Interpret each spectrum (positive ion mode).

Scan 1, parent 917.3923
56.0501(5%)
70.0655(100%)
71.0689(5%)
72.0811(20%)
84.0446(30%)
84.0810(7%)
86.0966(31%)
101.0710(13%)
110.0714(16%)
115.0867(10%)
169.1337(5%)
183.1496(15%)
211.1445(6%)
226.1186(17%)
By mass alone: 169.1337 C9H17N2O+, 115.0867 C5H11N2O+, 110.0714 C5H8N3+, 101.0710 C4H9N2O+, 86.0966 C5H12N+, 84.0810 C5H10N+, 84.0446 C4H6NO+, 72.0811 C4H10N+, 70.0655 C4H8N+. tR 275 s.

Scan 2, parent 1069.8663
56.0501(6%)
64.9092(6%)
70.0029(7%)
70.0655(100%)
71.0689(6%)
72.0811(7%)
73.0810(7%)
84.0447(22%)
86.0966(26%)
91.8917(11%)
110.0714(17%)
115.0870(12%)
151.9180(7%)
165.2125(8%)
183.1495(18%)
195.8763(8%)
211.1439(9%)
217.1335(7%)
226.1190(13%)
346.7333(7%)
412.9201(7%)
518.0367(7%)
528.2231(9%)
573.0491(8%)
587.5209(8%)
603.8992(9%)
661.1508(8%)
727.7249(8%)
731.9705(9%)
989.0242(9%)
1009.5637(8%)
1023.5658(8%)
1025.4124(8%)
By mass alone: 115.0870 C5H11N2O+, 110.0714 C5H8N3+, 86.0966 C5H12N+, 84.0447 C4H6NO+, 72.0811 C4H10N+, 70.0655 C4H8N+. tR 279 s.

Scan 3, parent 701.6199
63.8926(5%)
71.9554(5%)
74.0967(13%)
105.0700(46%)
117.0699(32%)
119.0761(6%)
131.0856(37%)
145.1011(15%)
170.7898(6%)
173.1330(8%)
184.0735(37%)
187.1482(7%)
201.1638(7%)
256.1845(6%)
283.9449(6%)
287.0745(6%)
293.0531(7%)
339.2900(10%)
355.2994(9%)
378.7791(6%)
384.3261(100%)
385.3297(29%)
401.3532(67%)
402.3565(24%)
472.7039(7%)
Ranked ion formulas (unconfirmed): C44H81N2O4+ 0.73. Assuming C44H81N2O4+: fragments: 401.3532 C26H45N2O+, 384.3261 C26H42NO+, 355.2994 C25H39O+, 339.2900 C21H39O3+, 201.1638 C15H21+, 187.1482 C14H19+, 173.1330 C13H17+, 145.1011 C11H13+, 131.0856 C10H11+, 117.0699 C9H9+, 105.0700 C8H9+, 74.0967 C4H12N+. tR 433 s.

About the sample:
Species: Homo sapiens
Mass spectrometer: Q Exactive
Material: human milk
Keywords: Human milk, Breastmilk
Repository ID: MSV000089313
